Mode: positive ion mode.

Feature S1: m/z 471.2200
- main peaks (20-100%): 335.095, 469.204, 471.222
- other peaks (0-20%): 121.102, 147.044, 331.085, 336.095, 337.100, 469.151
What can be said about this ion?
Likely formula C21H36O10 ([M+Na]+, ion C21H36NaO10+). tR 4.4 min.

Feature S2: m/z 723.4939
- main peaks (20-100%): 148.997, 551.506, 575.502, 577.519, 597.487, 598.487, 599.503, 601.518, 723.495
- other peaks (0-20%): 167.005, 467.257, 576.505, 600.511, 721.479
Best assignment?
[M+Na]+ of C39H73O8P; a weak lead is CCCCCC=CCC=CCCCCCCCC(=O)OCC(COP(=O)(O)OCC)OC(=O)CCCCCCCCCCCCCCC or something close to it. Class: Glycerophospholipids. (p = 0.52). tR 10.3 min.
Ranked candidates for C39H73O8P [M+Na]+: 1-palmitoyl-2-linoleoyl-glycero-3-phosphoethanol, CCCCCC=CCC=CCCCCCCCC(=O)OC(COC(=O)CCCCCCCCCCCCCCC)COP(=O)(O)OCC, p=0.30; CCCCCC=CCC=CCCCCCCCC(=O)OCC(COP(=O)(O)OCC)OC(=O)CCCCCCCCCCCCCCC, p=0.20; CCCCCC=CCC=CCCCCCCCC(=O)OC(COC(=O)C(C)CCCCCCCCCCCCC)COP(=O)(O)OCC, p=0.04; something else, p=0.46
Peak formulas, by exact mass: 723.495 C39H73NaO8P+ precursor; 601.518 C37H70NaO4+ (C2H3O4P lost); 599.503 C37H68NaO4+ (C2H5O4P lost); 577.519 C37H69O4+ (C2H4NaO4P lost); 575.502 C35H68NaO4+ (C4H5O4P lost); 148.997 C2H7NaO4P+

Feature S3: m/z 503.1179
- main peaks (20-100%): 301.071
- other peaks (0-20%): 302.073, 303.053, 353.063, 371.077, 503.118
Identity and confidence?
Neutral losses: C5H8O4 to 371.077. Tentative formulas, best first: C18H24N4O11P+ (100% of fragment height). tR 3.7 min.

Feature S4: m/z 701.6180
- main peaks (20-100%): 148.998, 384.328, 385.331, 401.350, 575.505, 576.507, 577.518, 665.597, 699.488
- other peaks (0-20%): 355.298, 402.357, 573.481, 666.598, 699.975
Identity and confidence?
Best ion formula, uncertain: C44H81N2O4+. (p = 0.52). tR 9.6 min.
Ranked candidates for C44H80N2O4 [M+H]+: CCCCCCC(O)CCCCCCCCCCC(=O)NCc1cccc(CNC(=O)CCCCCCCCCCC(O)CCCCCC)c1, p=0.14; CCCCCCC(O)CCCCCCCCCCC(=O)NCc1ccc(CNC(=O)CCCCCCCCCCC(O)CCCCCC)cc1, p=0.08; something else, p=0.78
Peak formulas, by exact mass: 665.597 C44H77N2O2+ (2 H2O lost); 577.518 C37H69O4+ (C7H12N2 lost); 575.505 C37H67O4+ (C7H14N2 lost); 384.328 C26H42NO+

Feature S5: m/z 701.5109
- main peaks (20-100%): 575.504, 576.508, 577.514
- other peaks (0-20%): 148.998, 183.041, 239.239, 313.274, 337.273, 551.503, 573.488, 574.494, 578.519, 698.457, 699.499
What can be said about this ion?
[M+H]+ of C39H73O8P; a weak lead is CCCCCC=CCC=CCCCCCCCC(=O)OCC(COP(=O)(O)OCC)OC(=O)CCCCCCCCCCCCCCC or something close to it. Class: Glycerophospholipids. (p = 0.53). tR 10.2 min.
Ranked candidates for C39H73O8P [M+H]+: 1-palmitoyl-2-linoleoyl-glycero-3-phosphoethanol, CCCCCC=CCC=CCCCCCCCC(=O)OC(COC(=O)CCCCCCCCCCCCCCC)COP(=O)(O)OCC, p=0.30; CCCCCC=CCC=CCCCCCCCC(=O)OCC(COP(=O)(O)OCC)OC(=O)CCCCCCCCCCCCCCC, p=0.14; something else, p=0.56
Peak formulas, by exact mass: 575.504 C37H67O4+ (C2H7O4P lost); 573.488 C37H65O4+ (C2H9O4P lost); 551.503 C35H67O4+ (C4H7O4P lost); 313.274 C19H37O3+; 183.041 C5H12O5P+

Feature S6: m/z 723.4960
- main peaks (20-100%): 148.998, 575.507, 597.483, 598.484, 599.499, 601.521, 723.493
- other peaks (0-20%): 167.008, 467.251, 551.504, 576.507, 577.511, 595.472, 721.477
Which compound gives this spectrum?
[M+Na]+ of C39H73O8P; a weak lead is CCCCCC=CCC=CCCCCCCCC(=O)OCC(COP(=O)(O)OCC)OC(=O)CCCCCCCCCCCCCCC or something close to it. Class: Glycerophospholipids. (p = 0.52). tR 10.4 min.
Ranked candidates for C39H73O8P [M+Na]+: 1-palmitoyl-2-linoleoyl-glycero-3-phosphoethanol, CCCCCC=CCC=CCCCCCCCC(=O)OC(COC(=O)CCCCCCCCCCCCCCC)COP(=O)(O)OCC, p=0.30; CCCCCC=CCC=CCCCCCCCC(=O)OCC(COP(=O)(O)OCC)OC(=O)CCCCCCCCCCCCCCC, p=0.20; CCCCCC=CCC=CCCCCCCCC(=O)OC(COC(=O)C(C)CCCCCCCCCCCCC)COP(=O)(O)OCC, p=0.04; something else, p=0.46
Peak formulas, by exact mass: 723.493 C39H73NaO8P+ precursor; 599.499 C37H68NaO4+ (C2H5O4P lost); 551.504 C35H67O4+ (C4H6NaO4P lost); 167.008 C2H9NaO5P+; 148.998 C2H7NaO4P+

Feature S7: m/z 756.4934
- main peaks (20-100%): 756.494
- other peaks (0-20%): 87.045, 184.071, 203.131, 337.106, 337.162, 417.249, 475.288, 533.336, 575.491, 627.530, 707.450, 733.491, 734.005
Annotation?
Best ion formula, uncertain: C44H71NO7P+. A better scan would help confirm this. tR 10.3 min.

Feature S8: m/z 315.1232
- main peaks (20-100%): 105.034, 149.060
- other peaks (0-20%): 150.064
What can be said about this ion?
Tentatively Diethylene glycol dibenzoate, O=C(OCCOCCOC(=O)c1ccccc1)c1ccccc1 (C18H18O5, [M+H]+). (p = 0.69). tR 3.5 min.
Ranked candidates for C18H18O5 [M+H]+: Diethylene glycol dibenzoate, O=C(OCCOCCOC(=O)c1ccccc1)c1ccccc1, p=0.69; something else, p=0.31
Peak formulas, by exact mass: 149.060 C9H9O2+ (C9H10O3 lost); 105.034 C7H5O+

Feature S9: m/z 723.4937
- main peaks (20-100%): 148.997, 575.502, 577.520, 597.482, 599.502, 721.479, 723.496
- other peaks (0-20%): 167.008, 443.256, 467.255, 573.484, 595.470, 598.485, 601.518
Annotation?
The ion is C39H73NaO8P+. Another ion of the same compound would help confirm this. tR 11.0 min.

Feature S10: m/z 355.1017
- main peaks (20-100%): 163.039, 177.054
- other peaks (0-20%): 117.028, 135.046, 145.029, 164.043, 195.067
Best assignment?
[M+H]+ of C16H18O9, probably Chlorogenic Acid, O=C(C=Cc1ccc(O)c(O)c1)OC1CC(O)(C(=O)O)CC(O)C1O. Class: Cinnamic acids and derivatives. (p = 0.85). tR 2.1 min.
Ranked candidates for C16H18O9 [M+H]+: Chlorogenic Acid, O=C(C=Cc1ccc(O)c(O)c1)OC1CC(O)(C(=O)O)CC(O)C1O, p=0.85; Cryptochlorogenic acid, O=C(C=Cc1ccc(O)c(O)c1)OC1C(O)CC(O)(C(=O)O)CC1O, p=0.04; something else, p=0.11
Peak formulas, by exact mass: 177.054 C10H9O3+ (C6H10O6 lost); 163.039 C9H7O3+ caffeoyl acylium; 145.029 C9H5O2+

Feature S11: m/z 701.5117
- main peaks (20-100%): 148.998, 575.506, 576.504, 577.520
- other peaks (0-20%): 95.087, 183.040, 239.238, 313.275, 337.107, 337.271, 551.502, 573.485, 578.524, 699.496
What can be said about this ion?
[M+H]+ of C39H73O8P; a weak lead is CCCCCC=CCC=CCCCCCCCC(=O)OCC(COP(=O)(O)OCC)OC(=O)CCCCCCCCCCCCCCC or something close to it. Class: Glycerophospholipids. (p = 0.53). tR 9.4 min.
Ranked candidates for C39H73O8P [M+H]+: 1-palmitoyl-2-linoleoyl-glycero-3-phosphoethanol, CCCCCC=CCC=CCCCCCCCC(=O)OC(COC(=O)CCCCCCCCCCCCCCC)COP(=O)(O)OCC, p=0.30; CCCCCC=CCC=CCCCCCCCC(=O)OCC(COP(=O)(O)OCC)OC(=O)CCCCCCCCCCCCCCC, p=0.14; something else, p=0.56
Peak formulas, by exact mass: 577.520 C37H69O4+ (C2H5O4P lost); 575.506 C37H67O4+ (C2H7O4P lost); 313.275 C19H37O3+

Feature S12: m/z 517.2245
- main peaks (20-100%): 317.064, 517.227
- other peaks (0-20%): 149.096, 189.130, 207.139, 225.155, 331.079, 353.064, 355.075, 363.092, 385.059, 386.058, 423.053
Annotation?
Best ion formula, uncertain: C22H38NaO12+. A better scan would help confirm this. tR 3.4 min.

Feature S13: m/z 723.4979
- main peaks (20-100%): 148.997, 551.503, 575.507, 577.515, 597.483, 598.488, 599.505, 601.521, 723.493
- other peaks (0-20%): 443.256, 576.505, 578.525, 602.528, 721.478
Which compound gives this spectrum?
Best ion formula, uncertain: C41H72O8P+. A better scan would help confirm this. tR 10.1 min.

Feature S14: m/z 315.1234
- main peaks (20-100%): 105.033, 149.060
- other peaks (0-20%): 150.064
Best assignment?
Tentatively Diethylene glycol dibenzoate, O=C(OCCOCCOC(=O)c1ccccc1)c1ccccc1 (C18H18O5, [M+H]+). (p = 0.69). tR 4.7 min.
Ranked candidates for C18H18O5 [M+H]+: Diethylene glycol dibenzoate, O=C(OCCOCCOC(=O)c1ccccc1)c1ccccc1, p=0.69; something else, p=0.31
Peak formulas, by exact mass: 149.060 C9H9O2+ (C9H10O3 lost); 105.033 C7H5O+

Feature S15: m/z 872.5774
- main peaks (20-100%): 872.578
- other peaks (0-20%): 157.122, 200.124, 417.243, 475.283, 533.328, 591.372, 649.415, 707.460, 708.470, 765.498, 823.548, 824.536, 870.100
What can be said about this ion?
Best ion formula, uncertain: C50H83NO9P+. A better scan would help confirm this. tR 11.0 min.

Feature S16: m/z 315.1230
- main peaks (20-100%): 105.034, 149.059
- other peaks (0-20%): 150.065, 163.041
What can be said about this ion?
Tentatively Diethylene glycol dibenzoate, O=C(OCCOCCOC(=O)c1ccccc1)c1ccccc1 (C18H18O5, [M+H]+). (p = 0.69). tR 4.0 min.
Ranked candidates for C18H18O5 [M+H]+: Diethylene glycol dibenzoate, O=C(OCCOCCOC(=O)c1ccccc1)c1ccccc1, p=0.69; something else, p=0.31
Peak formulas, by exact mass: 149.059 C9H9O2+ (C9H10O3 lost); 105.034 C7H5O+

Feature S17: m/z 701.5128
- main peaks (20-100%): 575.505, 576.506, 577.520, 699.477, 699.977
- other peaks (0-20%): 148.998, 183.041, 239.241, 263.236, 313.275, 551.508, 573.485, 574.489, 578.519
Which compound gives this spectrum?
[M+H]+ of C39H73O8P; a weak lead is 1-palmitoyl-2-linoleoyl-glycero-3-phosphoethanol, CCCCCC=CCC=CCCCCCCCC(=O)OC(COC(=O)CCCCCCCCCCCCCCC)COP(=O)(O)OCC or something close to it. tR 9.6 min.

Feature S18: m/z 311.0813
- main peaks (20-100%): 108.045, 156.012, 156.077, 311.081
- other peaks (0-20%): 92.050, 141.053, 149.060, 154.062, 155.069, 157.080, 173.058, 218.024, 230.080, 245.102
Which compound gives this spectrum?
[M+H]+ of C12H14N4O4S, probably Sulfadimethoxine, COc1cc(NS(=O)(=O)c2ccc(N)cc2)nc(OC)n1. Class: Benzene and substituted derivatives. (p = 0.79). tR 4.4 min.
Ranked candidates for C12H14N4O4S [M+H]+: Sulfadimethoxine, COc1cc(NS(=O)(=O)c2ccc(N)cc2)nc(OC)n1, p=0.79; sulphamoprine, COc1cc(OC)nc(NS(=O)(=O)c2ccc(N)cc2)n1, p=0.09; Sulfadoxine, COc1ncnc(NS(=O)(=O)c2ccc(N)cc2)c1OC, p=0.05; something else, p=0.07
Peak formulas, by exact mass: 311.081 C12H15N4O4S+ precursor; 218.024 C6H8N3O4S+ (*S(=O)(=O)Nc1cc(OC)nc(OC)n1); 156.077 C6H10N3O2+ (*Nc1cc(OC)nc(OC)n1); 156.012 C6H6NO2S+ (*S(=O)(=O)c1ccc(N)cc1); 154.062 C6H8N3O2+ (*Nc1cc(OC)nc(OC)n1); 108.045 C6H6NO+; 92.050 C6H6N+ (*c1ccc(N)cc1)

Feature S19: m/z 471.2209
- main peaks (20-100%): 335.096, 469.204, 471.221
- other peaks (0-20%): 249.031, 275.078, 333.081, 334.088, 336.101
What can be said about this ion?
Likely formula C21H36O10 ([M+Na]+, ion C21H36NaO10+). tR 4.4 min.

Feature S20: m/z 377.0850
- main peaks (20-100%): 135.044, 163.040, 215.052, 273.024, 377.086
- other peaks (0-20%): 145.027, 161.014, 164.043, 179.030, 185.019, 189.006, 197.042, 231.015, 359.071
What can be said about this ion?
The ion is C16H18NaO9+. A better scan would help confirm this. tR 2.1 min.

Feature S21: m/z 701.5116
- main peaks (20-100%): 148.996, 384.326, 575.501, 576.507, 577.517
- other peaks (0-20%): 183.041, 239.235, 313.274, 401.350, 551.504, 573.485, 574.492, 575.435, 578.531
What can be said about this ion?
The ion is C39H74O8P+. A better scan would help confirm this. tR 9.7 min.

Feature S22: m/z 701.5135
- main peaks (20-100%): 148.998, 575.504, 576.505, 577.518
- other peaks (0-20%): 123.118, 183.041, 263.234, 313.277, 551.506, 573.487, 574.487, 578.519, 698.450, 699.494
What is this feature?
[M+H]+ of C39H73O8P; a weak lead is CCCCCC=CCC=CCCCCCCCC(=O)OCC(COP(=O)(O)OCC)OC(=O)CCCCCCCCCCCCCCC or something close to it. Class: Glycerophospholipids. (p = 0.53). tR 10.2 min.
Ranked candidates for C39H73O8P [M+H]+: 1-palmitoyl-2-linoleoyl-glycero-3-phosphoethanol, CCCCCC=CCC=CCCCCCCCC(=O)OC(COC(=O)CCCCCCCCCCCCCCC)COP(=O)(O)OCC, p=0.30; CCCCCC=CCC=CCCCCCCCC(=O)OCC(COP(=O)(O)OCC)OC(=O)CCCCCCCCCCCCCCC, p=0.14; something else, p=0.56
Peak formulas, by exact mass: 577.518 C37H69O4+ (C2H5O4P lost); 575.504 C37H67O4+ (C2H7O4P lost); 573.487 C37H65O4+ (C2H9O4P lost); 551.506 C35H67O4+ (C4H7O4P lost)

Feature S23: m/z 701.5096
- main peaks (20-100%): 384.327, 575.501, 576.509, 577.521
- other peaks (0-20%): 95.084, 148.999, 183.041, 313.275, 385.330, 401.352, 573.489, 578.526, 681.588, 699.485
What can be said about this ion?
The ion is C39H74O8P+. tR 9.7 min.

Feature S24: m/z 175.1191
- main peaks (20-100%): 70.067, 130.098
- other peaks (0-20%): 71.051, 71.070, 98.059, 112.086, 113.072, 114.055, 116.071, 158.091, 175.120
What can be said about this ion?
[M+H]+ of C6H14N4O2, probably Arginine, NC(N)=NCCCC(N)C(=O)O. tR 0.3 min.

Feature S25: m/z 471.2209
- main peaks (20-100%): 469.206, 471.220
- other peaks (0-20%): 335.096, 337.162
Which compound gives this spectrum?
Best ion formula, uncertain: C21H36NaO10+. tR 4.4 min.

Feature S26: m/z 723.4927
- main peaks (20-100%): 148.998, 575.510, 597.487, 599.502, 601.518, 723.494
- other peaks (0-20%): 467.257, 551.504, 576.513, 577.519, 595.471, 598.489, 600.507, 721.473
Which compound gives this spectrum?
Likely formula C39H73O8P ([M+Na]+, ion C39H73NaO8P+). Another ion of the same compound would help confirm this. (p = 0.71). tR 10.4 min.
Peak formulas, by exact mass: 723.494 C39H73NaO8P+ precursor; 601.518 C37H70NaO4+ (C2H3O4P lost); 599.502 C37H68NaO4+ (C2H5O4P lost); 576.513 C37H68O4+•; 551.504 C35H67O4+ (C4H6NaO4P lost); 148.998 C2H7NaO4P+

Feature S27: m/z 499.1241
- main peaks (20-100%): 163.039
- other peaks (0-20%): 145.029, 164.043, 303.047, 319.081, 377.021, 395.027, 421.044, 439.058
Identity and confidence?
[M+H-H2O]+ of C25H24O12; a weak lead is Isochlorogenic acid A, O=C(C=Cc1ccc(O)c(O)c1)OC1CC(O)(C(=O)O)CC(OC(=O)C=Cc2ccc(O)c(O)c2)C1O or something close to it. Another ion of the same compound would help confirm this. (p = 0.52). tR 4.0 min.
Peak formulas, by exact mass: 319.081 C16H15O7+ (C9H8O4 lost); 163.039 C9H7O3+; 145.029 C9H5O2+

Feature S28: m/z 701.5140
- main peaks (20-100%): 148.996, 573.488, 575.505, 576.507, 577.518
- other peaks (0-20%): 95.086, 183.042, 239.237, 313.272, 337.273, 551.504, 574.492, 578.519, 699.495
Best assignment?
[M+H]+ of C39H73O8P; a weak lead is 1-palmitoyl-2-linoleoyl-glycero-3-phosphoethanol, CCCCCC=CCC=CCCCCCCCC(=O)OC(COC(=O)CCCCCCCCCCCCCCC)COP(=O)(O)OCC or something close to it. Class: Glycerophospholipids. (p = 0.54). tR 10.8 min.
Ranked candidates for C39H73O8P [M+H]+: 1-palmitoyl-2-linoleoyl-glycero-3-phosphoethanol, CCCCCC=CCC=CCCCCCCCC(=O)OC(COC(=O)CCCCCCCCCCCCCCC)COP(=O)(O)OCC, p=0.54; CCCCCC=CCC=CCCCCCCCC(=O)OCC(COP(=O)(O)OCC)OC(=O)CCCCCCCCCCCCCCC, p=0.13; CCCCCC=CCC=CCCCCCCCC(=O)OC(COC(=O)C(C)CCCCCCCCCCCCC)COP(=O)(O)OCC, p=0.03; something else, p=0.30
Peak formulas, by exact mass: 577.518 C37H69O4+ (C2H5O4P lost); 575.505 C37H67O4+ (C2H7O4P lost); 573.488 C37H65O4+ (C2H9O4P lost); 551.504 C35H67O4+ (C4H7O4P lost); 239.237 C16H31O+; 183.042 C5H12O5P+; 95.086 C7H11+

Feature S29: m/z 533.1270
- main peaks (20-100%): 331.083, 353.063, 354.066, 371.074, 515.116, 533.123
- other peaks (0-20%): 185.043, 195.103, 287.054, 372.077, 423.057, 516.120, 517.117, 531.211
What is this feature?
Neutral losses: H2O to 515.116, C6H10O5 to 371.074, C6H12O6 to 353.063. tR 3.3 min.

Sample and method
Source given for the study: food metagenome
Acquired on: maXis
Study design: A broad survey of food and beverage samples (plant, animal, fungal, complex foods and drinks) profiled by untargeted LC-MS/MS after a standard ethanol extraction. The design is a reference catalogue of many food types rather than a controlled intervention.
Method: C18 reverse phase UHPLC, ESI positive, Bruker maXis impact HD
Material: Blueberries_raw
Extract: ethanol-water (19:1)
Food category: food_source_plant
Setting: solid material, frozen
Project: GFOP - Food - Beverage - Data set 1
